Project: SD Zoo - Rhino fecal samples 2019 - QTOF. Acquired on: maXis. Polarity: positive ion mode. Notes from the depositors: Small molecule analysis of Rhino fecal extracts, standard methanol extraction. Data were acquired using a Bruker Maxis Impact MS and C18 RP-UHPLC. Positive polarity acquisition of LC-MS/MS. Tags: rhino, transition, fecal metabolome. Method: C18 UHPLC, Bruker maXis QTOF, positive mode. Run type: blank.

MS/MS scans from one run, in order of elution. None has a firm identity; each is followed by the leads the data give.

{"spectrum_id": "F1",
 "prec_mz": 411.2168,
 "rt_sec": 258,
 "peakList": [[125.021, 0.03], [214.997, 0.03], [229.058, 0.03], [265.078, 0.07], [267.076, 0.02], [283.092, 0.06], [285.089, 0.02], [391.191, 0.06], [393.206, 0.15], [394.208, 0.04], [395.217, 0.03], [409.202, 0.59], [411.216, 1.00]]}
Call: Neutral losses: H2O to 393.206. Formula: undetermined. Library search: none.

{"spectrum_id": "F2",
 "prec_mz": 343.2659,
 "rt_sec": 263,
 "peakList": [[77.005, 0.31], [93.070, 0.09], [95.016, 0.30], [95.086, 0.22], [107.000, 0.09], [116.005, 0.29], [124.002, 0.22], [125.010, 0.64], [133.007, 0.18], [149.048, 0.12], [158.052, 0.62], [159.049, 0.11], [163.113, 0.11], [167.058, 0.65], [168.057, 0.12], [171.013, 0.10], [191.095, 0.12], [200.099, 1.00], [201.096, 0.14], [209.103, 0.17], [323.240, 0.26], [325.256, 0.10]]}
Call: Fragments with one fitting formula: 163.113 C11H15O+, 95.086 C7H11+, 93.070 C7H9+. Formula: undetermined. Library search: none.

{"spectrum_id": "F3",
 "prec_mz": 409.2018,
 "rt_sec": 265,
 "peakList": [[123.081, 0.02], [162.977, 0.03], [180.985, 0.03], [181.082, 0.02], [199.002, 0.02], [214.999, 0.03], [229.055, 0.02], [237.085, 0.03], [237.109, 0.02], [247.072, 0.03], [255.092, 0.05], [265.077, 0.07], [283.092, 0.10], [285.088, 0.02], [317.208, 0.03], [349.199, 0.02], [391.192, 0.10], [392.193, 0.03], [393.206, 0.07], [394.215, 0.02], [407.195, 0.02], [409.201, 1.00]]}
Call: Neutral losses: H2O to 391.192. Formula: undetermined. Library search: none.

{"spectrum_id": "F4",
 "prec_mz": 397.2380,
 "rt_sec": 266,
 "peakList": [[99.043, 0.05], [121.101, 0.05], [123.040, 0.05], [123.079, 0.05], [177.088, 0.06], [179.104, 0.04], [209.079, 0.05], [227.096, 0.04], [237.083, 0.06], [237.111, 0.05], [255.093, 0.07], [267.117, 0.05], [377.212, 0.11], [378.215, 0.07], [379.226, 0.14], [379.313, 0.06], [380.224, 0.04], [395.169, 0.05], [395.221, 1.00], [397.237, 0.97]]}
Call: Tentative composition C25H33O4+. The call may need more than this one scan.

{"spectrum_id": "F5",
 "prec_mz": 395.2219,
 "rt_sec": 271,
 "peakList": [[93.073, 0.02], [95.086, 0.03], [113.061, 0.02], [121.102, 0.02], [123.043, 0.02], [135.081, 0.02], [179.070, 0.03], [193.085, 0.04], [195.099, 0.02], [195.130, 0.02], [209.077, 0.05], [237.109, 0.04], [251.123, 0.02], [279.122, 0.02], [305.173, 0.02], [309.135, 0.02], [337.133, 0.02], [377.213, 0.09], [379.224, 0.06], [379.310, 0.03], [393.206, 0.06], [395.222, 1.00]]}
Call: Tentative composition C25H31O4+.

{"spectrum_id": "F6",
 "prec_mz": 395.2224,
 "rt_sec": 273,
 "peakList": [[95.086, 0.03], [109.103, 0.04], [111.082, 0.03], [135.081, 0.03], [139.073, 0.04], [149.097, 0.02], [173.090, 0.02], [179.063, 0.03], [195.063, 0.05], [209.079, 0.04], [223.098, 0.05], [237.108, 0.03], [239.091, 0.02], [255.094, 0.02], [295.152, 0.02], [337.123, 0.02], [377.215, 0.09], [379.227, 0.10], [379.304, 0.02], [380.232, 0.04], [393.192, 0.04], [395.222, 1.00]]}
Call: Fragments with one fitting formula: 149.097 C10H13O+, 95.086 C7H11+. Formula: undetermined. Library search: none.

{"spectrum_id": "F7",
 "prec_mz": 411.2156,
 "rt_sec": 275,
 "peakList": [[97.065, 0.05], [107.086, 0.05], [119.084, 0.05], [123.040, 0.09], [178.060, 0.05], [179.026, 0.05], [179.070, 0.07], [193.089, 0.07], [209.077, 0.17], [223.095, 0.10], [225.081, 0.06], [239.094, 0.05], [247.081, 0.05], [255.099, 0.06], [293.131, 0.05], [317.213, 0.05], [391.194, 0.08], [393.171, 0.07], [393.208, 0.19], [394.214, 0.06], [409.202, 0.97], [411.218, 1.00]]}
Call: Neutral losses: H2O to 393.208. Fragments with one fitting formula: 107.086 C8H11+. Ranked ion formulas (unconfirmed): C17H35N2O7S+ (score 0.11, explains 87%). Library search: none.

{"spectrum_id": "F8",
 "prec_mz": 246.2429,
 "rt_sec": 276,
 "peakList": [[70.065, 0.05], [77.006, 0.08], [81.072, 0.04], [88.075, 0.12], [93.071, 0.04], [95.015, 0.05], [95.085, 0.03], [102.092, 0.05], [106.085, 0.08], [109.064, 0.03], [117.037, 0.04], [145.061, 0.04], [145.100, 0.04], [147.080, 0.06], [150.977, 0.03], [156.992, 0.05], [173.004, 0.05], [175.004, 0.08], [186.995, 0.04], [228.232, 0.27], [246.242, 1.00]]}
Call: Ion C14H32NO2+, likely [M+H]+ of C14H31NO2; structure open.
